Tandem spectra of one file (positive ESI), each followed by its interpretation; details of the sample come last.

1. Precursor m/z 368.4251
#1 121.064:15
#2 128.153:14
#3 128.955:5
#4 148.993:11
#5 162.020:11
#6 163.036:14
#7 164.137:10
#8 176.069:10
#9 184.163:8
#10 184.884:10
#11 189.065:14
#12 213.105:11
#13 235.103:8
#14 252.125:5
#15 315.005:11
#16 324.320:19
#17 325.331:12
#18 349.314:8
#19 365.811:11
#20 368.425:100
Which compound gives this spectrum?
Tentative composition C25H54N+. A better scan would help confirm this. Some main peaks are unassigned, so the spectrum may be mixed. Eluted at 12.6 min.

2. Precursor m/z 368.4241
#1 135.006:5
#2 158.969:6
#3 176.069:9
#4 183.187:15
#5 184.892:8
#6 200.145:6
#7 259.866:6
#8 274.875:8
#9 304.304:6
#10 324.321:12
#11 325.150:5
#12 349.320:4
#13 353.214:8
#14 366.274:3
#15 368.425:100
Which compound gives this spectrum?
Tentative composition C25H54N+. A better scan would help confirm this. Eluted at 11.5 min.

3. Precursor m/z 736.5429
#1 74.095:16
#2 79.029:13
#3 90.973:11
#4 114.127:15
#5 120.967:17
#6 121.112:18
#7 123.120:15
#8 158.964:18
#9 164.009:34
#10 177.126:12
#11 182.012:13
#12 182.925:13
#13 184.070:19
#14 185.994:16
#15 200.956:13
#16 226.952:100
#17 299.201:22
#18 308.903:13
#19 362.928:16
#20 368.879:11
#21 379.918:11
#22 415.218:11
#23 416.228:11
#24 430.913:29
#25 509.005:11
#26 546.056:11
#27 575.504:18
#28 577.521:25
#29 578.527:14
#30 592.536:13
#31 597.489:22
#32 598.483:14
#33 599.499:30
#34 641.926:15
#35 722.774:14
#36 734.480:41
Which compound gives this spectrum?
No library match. No formula scored well. Fragments with one fitting formula: 114.127 C7H16N+, 74.095 C4H12N+. Eluted at 13.2 min.

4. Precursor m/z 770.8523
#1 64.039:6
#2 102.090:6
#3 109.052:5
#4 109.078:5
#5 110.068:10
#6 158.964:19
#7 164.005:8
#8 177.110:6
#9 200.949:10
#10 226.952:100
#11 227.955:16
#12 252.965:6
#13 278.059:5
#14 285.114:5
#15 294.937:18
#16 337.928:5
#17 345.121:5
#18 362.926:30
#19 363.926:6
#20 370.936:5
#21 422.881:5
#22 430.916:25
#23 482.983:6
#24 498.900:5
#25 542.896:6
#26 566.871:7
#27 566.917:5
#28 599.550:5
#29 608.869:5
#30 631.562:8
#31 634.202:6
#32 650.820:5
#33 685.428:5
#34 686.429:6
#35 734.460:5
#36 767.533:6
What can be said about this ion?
Reads as salt cluster ion (C11H7O18F6Na10+). A better scan would help confirm this. Estimated probability 0.88. Eluted at 13.2 min.

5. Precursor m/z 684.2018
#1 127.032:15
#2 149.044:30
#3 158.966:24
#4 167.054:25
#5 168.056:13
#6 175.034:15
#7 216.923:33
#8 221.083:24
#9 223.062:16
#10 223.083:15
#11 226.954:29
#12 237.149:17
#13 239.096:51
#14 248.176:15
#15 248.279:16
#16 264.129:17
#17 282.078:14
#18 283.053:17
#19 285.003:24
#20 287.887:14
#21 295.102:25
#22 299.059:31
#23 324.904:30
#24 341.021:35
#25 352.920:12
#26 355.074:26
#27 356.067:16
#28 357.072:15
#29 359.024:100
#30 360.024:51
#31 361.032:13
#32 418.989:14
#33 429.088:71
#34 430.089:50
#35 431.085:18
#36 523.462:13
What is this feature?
Reads as siloxane background ion. A better scan would help confirm this. Estimated probability 0.93. Eluted at 11.4 min.

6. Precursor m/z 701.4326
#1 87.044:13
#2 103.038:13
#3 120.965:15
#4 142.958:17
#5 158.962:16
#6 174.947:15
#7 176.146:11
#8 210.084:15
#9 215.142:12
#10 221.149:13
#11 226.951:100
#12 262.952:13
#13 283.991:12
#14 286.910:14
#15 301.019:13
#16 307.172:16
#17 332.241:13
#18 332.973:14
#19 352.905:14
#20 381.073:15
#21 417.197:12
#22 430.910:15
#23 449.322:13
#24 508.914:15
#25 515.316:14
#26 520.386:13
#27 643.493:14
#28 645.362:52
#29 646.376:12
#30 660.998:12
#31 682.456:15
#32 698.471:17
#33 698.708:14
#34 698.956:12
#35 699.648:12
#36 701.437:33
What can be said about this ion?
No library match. No formula scored well. Fragments with one fitting formula: 103.038 C4H7O3+, 87.044 C4H7O2+. Eluted at 12.2 min.

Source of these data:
Species named by the depositors: Homo sapiens
Acquired on: maXis
Preparation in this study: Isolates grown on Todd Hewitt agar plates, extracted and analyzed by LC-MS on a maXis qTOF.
Medium: Todd Hewitt agar
Material: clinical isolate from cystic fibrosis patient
Study: CF Strains Todd Hewitt Agar
